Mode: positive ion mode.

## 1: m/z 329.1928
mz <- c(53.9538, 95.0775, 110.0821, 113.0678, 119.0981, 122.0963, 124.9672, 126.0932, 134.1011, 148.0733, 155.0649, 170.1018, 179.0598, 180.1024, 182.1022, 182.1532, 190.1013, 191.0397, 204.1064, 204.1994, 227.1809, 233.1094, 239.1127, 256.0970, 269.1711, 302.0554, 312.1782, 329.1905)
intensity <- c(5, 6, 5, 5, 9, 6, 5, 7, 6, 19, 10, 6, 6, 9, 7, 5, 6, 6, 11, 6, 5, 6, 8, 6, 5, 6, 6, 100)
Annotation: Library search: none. No confident formula. Neutral losses: C2H4O2 to 269.1711. Low-mass fragments fit 122.0963 C8H12N+. Retention 5.7 min.

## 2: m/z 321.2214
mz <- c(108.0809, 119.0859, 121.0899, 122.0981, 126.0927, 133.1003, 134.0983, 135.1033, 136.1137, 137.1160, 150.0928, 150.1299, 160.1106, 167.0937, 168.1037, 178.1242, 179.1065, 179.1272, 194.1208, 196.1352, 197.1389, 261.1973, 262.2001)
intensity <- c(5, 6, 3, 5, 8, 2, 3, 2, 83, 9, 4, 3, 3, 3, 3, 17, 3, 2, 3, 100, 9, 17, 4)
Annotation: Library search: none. No confident formula. Low-mass fragments fit 119.0859 C9H11+, 108.0809 C7H10N+. Retention 6.1 min.

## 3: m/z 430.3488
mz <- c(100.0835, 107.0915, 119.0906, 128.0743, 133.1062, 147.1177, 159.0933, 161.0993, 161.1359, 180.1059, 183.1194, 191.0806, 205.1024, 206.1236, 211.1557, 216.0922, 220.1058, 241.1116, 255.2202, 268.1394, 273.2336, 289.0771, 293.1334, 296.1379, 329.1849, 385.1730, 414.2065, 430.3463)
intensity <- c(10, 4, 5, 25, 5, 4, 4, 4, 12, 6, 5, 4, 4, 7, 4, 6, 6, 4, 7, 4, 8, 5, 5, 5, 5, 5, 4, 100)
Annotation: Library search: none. No confident formula. Low-mass fragments fit 147.1177 C11H15+. Retention 5.4 min.

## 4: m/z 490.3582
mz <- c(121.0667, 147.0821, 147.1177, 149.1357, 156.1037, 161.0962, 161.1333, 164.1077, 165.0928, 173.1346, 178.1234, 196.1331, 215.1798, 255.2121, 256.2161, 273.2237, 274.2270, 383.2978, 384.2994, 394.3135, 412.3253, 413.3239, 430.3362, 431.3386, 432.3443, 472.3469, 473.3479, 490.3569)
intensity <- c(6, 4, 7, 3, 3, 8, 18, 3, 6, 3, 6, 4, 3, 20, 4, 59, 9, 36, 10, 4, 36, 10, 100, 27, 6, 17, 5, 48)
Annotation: Tentative composition C29H48NO5+. A better scan would help confirm this. Retention 6.2 min.

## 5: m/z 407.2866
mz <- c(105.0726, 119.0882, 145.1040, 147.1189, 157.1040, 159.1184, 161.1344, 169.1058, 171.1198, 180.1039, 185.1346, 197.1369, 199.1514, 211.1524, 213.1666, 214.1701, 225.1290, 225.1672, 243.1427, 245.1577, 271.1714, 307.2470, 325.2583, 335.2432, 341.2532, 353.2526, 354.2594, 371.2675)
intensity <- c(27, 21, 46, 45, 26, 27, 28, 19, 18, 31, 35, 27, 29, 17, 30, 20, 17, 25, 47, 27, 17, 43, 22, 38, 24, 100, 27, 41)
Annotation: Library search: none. No confident formula. Neutral losses: 3 H2O to 353.2526. Retention 5.9 min.

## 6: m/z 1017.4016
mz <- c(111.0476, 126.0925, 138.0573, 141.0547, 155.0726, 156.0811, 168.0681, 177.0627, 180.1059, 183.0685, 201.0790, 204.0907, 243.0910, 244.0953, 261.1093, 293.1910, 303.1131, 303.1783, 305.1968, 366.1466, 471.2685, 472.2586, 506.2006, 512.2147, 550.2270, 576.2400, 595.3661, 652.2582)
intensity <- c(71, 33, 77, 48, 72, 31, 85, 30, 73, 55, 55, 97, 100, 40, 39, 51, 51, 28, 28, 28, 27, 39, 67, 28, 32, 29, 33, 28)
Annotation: Tentative composition C38H69N2O29+. Retention 5.8 min.
Possible structures for C38H65NO29 [M+NH4]+ (probability): Lacto-N-difucohexaose, CC(=O)NC1C(OC(C(C=O)OC2OC(CO)C(O)C(O)C2O)C(OC2OC(CO)C(O)C(O)C2OC2OC(C)C(O)C(O)C2O)C(CO)OC2OC(C)C(O)C(O)C2O)OC(CO)C(O)C1O, p=0.14; CC(=O)NC1C(OC2C(O)C(CO)OC(OC3C(CO)OC(O)C(O)C3O)C2O)OC(CO)C(O)C1OC1OC(C)C(OC2OC(CO)C(O)C(O)C2OC2OC(C)C(O)C(O)C2O)C(O)C1O, p=0.07; CC(=O)NC1C(OC2C(O)C(CO)OC(OC3C(COC4OC(C)C(O)C(O)C4O)OC(O)C(O)C3O)C2O)OC(CO)C(O)C1OC1OC(CO)C(O)C(OC2OC(C)C(O)C(O)C2O)C1O, p=0.03; not listed, p=0.76
Peak assignments: 595.3661 = C29H55O12+; 512.2147 = C24H34NO11+; 506.2006 = C25H32NO10+; 305.1968 = C15H29O6+; 303.1783 = C15H27O6+; 303.1131 = C19H15N2O2+; 293.1910 = C21H25O+; 261.1093 = C10H17N2O6+; 243.0910 = C17H11N2+; 204.0907 = C11H12N2O2+•; 201.0790 = C12H11NO2+•; 183.0685 = C12H9NO+•; 168.0681 = C11H8N2+•; 156.0811 = C11H10N+; 155.0726 = C11H9N+•; 141.0547 = C7H9O3+; 126.0925 = C7H12NO+

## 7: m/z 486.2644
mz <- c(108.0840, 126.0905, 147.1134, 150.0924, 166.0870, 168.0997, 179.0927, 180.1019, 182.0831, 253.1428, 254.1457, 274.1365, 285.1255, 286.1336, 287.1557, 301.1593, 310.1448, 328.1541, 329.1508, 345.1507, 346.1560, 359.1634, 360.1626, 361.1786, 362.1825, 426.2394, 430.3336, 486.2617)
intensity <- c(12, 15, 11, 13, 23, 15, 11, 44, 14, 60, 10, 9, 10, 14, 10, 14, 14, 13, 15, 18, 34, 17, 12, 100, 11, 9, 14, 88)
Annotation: Tentative composition C26H36N3O6+. A better scan would help confirm this. Retention 6.3 min.
Peak assignments: 486.2617 = C26H36N3O6+ precursor; 426.2394 = C24H32N3O4+; 359.1634 = C24H23O3+; 346.1560 = C23H22O3+•; 345.1507 = C23H21O3+; 329.1508 = C18H21N2O4+; 328.1541 = C19H22NO4+; 310.1448 = C19H20NO3+; 285.1255 = C16H17N2O3+; 253.1428 = C14H21O4+; 182.0831 = C12H10N2+•; 180.1019 = C10H14NO2+; 179.0927 = C7H15O5+; 166.0870 = C9H12NO2+; 150.0924 = C9H12NO+; 147.1134 = C6H15N2O2+; 126.0905 = C7H12NO+

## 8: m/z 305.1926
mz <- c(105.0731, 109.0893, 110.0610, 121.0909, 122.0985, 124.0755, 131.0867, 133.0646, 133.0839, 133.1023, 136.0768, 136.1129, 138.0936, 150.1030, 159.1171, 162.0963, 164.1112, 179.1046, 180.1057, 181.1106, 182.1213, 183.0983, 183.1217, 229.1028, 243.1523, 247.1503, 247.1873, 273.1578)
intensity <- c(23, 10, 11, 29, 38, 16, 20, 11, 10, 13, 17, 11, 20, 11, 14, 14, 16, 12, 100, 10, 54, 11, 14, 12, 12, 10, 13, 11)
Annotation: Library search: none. No confident formula. Low-mass fragments fit 159.1171 C12H15+, 133.1023 C10H13+, 131.0867 C10H11+. Retention 5.7 min.

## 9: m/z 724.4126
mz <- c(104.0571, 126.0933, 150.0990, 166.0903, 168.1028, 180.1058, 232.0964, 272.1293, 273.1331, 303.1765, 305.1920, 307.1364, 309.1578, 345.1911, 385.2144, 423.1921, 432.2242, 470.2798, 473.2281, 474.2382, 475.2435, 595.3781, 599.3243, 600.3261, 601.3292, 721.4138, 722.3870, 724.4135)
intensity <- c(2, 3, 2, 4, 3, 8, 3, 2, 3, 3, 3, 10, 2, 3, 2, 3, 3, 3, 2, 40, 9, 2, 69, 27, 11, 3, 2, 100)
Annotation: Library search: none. Tentative formulas, best first: C38H64NO8P2+ (score 0.51, explains 94%). Top candidate: [M+H]+ of C38H63NO8P2. If C38H64NO8P2+: peaks explained: 599.3243 C31H53O7P2+, 303.1765 C22H23O+, 168.1028 C9H14NO2+. Retention 5.2 min.

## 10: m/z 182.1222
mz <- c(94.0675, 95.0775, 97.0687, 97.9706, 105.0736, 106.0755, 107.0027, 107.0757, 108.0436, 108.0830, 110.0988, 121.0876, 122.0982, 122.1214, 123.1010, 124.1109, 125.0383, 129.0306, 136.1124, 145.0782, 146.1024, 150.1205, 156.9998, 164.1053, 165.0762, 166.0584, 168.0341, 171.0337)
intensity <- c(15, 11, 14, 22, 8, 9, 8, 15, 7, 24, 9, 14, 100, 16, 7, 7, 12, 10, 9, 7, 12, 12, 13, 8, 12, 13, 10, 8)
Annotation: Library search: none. No confident formula. Retention 5.7 min.

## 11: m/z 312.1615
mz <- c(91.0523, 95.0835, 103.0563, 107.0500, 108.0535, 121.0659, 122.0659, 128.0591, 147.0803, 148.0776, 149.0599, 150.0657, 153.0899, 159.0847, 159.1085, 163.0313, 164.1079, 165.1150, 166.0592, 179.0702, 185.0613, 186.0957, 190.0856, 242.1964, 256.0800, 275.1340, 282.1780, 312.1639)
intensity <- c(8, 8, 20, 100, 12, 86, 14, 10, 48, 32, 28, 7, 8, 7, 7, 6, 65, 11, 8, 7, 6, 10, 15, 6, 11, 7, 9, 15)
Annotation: Likely formula C19H21NO3 ([M+H]+, ion C19H22NO3+). A better scan would help confirm this. Retention 6.3 min.
Peak assignments: 190.0856 = C11H12NO2+; 179.0702 = C10H11O3+; 165.1150 = C10H15NO+•; 164.1079 = C10H14NO+; 153.0899 = C9H13O2+; 149.0599 = C9H9O2+; 147.0803 = C10H11O+; 121.0659 = C8H9O+; 107.0500 = C7H7O+

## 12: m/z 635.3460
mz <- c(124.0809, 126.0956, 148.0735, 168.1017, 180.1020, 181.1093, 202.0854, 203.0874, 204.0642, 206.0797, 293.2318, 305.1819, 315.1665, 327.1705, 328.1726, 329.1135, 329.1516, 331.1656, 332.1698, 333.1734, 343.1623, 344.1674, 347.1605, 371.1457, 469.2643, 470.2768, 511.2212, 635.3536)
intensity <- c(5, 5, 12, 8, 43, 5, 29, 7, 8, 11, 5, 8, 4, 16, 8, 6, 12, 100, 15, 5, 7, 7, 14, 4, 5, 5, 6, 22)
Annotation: Tentative composition C33H48N4NaO7+. Retention 6.3 min.
Peak assignments: 470.2768 = C28H37N3NaO2+; 344.1674 = C14H27NNaO7+; 206.0797 = C9H13NNaO3+; 181.1093 = C8H13N4O+; 180.1020 = C10H14NO2+; 168.1017 = C9H14NO2+; 148.0735 = C7H11NNaO+

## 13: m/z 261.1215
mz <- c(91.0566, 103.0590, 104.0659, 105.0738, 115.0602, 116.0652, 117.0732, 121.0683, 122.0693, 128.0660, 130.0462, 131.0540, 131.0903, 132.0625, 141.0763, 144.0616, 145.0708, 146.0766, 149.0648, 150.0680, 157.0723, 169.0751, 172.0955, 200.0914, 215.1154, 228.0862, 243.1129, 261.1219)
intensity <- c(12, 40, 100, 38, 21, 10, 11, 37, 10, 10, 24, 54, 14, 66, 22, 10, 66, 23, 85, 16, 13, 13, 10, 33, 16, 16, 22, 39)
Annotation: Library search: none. No confident formula. Neutral losses: CH2O2 to 215.1154. Low-mass fragments fit 141.0763 C5H9N4O+. Retention 5.4 min.

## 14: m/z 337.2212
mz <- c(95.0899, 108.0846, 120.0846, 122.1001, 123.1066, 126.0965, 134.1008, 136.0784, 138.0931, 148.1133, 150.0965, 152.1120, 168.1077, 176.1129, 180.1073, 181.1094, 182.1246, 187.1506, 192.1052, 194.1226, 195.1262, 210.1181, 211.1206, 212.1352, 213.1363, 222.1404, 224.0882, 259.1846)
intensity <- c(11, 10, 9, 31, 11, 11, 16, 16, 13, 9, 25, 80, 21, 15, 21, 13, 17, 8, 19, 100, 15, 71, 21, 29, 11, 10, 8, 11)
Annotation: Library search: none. No confident formula. Retention 5.2 min.

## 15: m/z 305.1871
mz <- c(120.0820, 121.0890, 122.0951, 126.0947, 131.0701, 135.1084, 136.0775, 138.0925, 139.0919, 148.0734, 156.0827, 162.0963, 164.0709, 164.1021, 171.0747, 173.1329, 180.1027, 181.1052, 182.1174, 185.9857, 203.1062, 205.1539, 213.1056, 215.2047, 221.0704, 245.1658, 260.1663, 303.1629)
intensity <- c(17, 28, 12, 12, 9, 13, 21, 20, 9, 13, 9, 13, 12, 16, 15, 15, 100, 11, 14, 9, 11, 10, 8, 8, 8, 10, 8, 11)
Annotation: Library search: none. Tentative formulas, best first: C17H25N2O3+ (score 0.33, explains 55%). Low-mass fragments fit 173.1329 C13H17+, 138.0925 C8H12NO+, 120.0820 C8H10N+. Possible markers: 120.0820 (phenylalanine immonium). Retention 6.2 min.

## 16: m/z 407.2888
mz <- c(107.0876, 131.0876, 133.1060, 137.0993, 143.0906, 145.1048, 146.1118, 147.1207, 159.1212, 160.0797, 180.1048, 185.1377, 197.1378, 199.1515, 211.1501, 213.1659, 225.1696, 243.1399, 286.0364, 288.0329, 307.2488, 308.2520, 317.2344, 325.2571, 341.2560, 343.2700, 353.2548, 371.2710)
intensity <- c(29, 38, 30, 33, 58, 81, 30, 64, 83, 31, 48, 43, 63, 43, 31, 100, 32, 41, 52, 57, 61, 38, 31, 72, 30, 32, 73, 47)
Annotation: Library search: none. No confident formula. Neutral losses: 3 H2O to 353.2548, CH2O2 + H2O to 343.2700. Retention 5.6 min.

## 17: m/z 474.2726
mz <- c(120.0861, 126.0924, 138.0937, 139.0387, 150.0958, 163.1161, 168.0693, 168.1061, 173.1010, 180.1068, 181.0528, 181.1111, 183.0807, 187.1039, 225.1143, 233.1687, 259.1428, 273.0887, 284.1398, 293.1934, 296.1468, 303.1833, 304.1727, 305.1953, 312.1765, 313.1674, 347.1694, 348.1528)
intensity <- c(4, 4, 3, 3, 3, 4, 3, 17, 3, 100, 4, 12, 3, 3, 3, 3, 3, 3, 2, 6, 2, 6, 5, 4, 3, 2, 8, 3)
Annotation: Tentative composition C24H36N5O5+. Much of the strong signal is not assigned to this ion. Retention 5.6 min.

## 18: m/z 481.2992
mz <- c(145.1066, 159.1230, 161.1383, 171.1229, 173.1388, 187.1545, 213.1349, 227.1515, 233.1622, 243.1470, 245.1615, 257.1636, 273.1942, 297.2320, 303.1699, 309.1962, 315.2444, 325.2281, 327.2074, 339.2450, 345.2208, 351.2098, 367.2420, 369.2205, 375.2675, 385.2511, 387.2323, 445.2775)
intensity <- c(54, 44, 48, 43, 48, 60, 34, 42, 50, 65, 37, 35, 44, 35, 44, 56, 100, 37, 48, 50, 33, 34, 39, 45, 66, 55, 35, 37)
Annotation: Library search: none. No confident formula. Neutral losses: 2 H2O to 445.2775. Low-mass fragments fit 173.1388 C7H17N4O+, 159.1230 C6H15N4O+. Retention 5.4 min.

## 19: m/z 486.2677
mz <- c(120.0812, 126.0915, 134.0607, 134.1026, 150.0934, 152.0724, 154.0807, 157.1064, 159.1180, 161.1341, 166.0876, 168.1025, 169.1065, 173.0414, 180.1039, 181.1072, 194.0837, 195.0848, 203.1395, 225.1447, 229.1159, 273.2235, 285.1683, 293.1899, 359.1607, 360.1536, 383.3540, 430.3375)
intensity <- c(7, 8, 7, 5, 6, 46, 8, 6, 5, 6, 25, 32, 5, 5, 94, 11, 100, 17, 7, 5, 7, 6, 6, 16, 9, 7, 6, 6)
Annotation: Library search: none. No confident formula. Low-mass fragments fit 166.0876 C9H12NO2+, 159.1180 C12H15+, 120.0812 C8H10N+. Retention 6.0 min.

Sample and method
Organism: Homo sapiens
Instrument: maXis
Study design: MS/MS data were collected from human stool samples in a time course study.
Material: stool
Method: maXis instrument, MS/MS
Project: Human Stool Study from Human Stool
